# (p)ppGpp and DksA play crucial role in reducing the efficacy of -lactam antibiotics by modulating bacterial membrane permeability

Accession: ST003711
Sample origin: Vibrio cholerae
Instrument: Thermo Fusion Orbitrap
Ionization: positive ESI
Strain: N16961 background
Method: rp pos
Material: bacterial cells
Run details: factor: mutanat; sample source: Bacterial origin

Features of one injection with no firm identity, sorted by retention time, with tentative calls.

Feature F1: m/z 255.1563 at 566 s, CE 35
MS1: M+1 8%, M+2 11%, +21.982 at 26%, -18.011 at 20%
55.054:6 (C4H7+)
57.070:11 (C4H9+)
67.055:4 (C5H7+)
67.090:3
69.070:7 (C5H9+)
75.081:3 (C4H11O+)
81.070:9 (C6H9+)
81.995:3
83.086:9 (C6H11+)
93.070:3 (C7H9+)
95.086:5 (C7H11+)
97.101:3 (C7H13+)
107.086:5 (C8H11+)
109.101:9 (C8H13+)
121.101:4 (C9H13+)
125.096:4 (C8H13O+)
127.838:3
149.133:5 (C11H17+)
195.138:12 (C12H19O2+)
218.216:3
219.212:3
225.044:8
255.158:100 (precursor)
Annotation: Ion C12H24NaO4+, likely [M+Na]+ of C12H24O4; structure open. This scan alone may not settle the call. Estimated probability 0.70.

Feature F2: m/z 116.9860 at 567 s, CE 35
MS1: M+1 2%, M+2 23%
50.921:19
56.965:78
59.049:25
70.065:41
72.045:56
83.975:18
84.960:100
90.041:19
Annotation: Likely inorganic or metal-containing ion. This scan alone may not settle the call. Estimated probability 0.78.

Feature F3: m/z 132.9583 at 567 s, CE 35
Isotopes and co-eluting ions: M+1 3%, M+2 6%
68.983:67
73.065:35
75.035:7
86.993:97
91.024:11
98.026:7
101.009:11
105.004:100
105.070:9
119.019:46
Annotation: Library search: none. Formula: undetermined.

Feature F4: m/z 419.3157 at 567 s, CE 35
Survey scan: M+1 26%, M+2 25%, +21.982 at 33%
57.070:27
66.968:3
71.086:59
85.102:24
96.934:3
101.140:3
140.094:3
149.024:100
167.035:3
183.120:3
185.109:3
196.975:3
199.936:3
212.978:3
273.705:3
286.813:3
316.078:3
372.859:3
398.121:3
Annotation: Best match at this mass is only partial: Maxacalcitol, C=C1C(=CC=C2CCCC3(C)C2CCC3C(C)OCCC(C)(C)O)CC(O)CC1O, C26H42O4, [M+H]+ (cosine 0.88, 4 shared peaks). Tentative formulas, best first: C26H43O4+ (54% of fragment height). If right, neutral C26H42O4, [M+H]+. Under C26H43O4+: fragment formulas: 149.024 C8H5O3+, 85.102 C6H13+, 71.086 C5H11+, 57.070 C4H9+.

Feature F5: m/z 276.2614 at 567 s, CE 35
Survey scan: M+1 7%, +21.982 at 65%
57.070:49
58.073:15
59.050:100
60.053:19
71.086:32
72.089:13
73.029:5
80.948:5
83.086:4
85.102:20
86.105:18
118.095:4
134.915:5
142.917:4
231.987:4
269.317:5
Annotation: Ion C16H35O3+, likely [M+H]+ of C16H34O3; structure open. What was isolated is the M+1 isotope of that ion. Estimated probability 0.92.

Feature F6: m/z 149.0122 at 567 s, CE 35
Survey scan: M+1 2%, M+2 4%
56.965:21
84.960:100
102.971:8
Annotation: Probably not a sample metabolite as such: calcium adduct ion, CaC3H9O4+. Estimated probability 0.96.

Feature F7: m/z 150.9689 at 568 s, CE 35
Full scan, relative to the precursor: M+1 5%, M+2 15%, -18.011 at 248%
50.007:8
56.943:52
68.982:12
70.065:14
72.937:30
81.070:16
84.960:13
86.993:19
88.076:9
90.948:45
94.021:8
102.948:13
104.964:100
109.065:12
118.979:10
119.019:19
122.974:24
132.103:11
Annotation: Likely inorganic or metal-containing ion. Estimated probability 0.80.

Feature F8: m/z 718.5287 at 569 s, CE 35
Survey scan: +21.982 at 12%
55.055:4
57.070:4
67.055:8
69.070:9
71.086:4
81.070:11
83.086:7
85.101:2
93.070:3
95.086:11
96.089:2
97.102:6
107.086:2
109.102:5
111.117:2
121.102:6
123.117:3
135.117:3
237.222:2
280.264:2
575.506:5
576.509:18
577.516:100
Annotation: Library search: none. Formula: undetermined. Small ions: 121.102 C9H13+, 97.102 C7H13+, 95.086 C7H11+, 83.086 C6H11+, 81.070 C6H9+, 69.070 C5H9+, 67.055 C5H7+.

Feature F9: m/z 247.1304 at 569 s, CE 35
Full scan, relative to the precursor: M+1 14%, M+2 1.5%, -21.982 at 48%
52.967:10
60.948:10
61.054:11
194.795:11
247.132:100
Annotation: Tentative composition C13H20NaO3+. This scan alone may not settle the call.

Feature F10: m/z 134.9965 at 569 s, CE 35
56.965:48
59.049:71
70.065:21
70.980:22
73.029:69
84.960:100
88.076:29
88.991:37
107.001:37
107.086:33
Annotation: Likely metal adduct ion. Estimated probability 0.85. The spectrum may be mixed.

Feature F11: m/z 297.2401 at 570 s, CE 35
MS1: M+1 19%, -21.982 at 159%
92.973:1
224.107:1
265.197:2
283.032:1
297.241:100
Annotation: Ion formula C16H34NaO3+; adduct and structure open. Another ion of the same compound would help confirm this.

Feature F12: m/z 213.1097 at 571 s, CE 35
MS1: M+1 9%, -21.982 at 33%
67.054:12 (C5H7+)
69.070:11 (C5H9+)
81.070:22 (C6H9+)
84.960:41
93.070:16 (C7H9+)
95.086:21 (C7H11+)
109.080:10
192.936:11
206.806:11
213.110:100 (precursor)
Annotation: Ion C9H18NaO4+, likely [M+Na]+ of C9H18O4; structure open. Another ion of the same compound would help confirm this. Estimated probability 0.87.

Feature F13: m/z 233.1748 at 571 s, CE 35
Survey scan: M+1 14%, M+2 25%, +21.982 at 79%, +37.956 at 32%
57.034:100 (C3H5O+)
59.050:31 (C3H7O+)
72.045:6
81.070:7 (C6H9+)
99.081:4 (C6H11O+)
118.846:4
141.066:5
151.076:29
186.849:4
188.018:3
217.910:4
Annotation: Tentative composition C12H25O4+. Estimated probability 0.87.
Ranked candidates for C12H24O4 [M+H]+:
  1,5,9,13-tetraoxacyclohexadecane, C1COCCCOCCCOCCCOC1 6%
  C=CCOCC(C)OCC(C)OCC(C)O 6%
  none of these 88%

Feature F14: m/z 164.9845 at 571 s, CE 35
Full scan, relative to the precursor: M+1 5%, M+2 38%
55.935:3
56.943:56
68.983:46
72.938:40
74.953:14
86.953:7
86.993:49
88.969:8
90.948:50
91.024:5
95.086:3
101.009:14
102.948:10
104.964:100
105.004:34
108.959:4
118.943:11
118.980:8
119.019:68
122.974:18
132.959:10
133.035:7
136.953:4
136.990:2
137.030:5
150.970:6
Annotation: Likely inorganic or metal-containing ion. Estimated probability 0.80.

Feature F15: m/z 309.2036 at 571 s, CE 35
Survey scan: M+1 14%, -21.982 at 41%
241.901:5
245.153:7
277.179:18 (C15H26NaO3+)
309.205:100 (precursor)
Annotation: Tentative composition C16H30NaO4+. Estimated probability 0.89.

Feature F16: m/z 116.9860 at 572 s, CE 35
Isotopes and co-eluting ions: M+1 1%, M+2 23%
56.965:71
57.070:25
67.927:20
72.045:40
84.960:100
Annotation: Likely inorganic or metal-containing ion. Estimated probability 0.80.

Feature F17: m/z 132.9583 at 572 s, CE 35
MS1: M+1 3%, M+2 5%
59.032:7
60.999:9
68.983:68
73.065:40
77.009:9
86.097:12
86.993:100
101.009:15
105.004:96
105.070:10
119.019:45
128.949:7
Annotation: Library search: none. Formula: undetermined.

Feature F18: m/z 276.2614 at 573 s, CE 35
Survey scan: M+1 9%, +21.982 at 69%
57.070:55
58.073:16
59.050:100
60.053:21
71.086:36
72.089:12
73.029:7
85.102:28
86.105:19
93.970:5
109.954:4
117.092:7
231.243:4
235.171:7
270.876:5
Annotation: Ion C16H35O3+, likely [M+H]+ of C16H34O3; structure open. What was isolated is the M+1 isotope of that ion. Estimated probability 0.92.

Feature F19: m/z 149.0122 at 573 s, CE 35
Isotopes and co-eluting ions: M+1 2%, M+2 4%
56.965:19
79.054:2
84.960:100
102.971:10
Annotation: Probably not a sample metabolite as such: calcium adduct ion, CaC3H9O4+. Estimated probability 0.96.
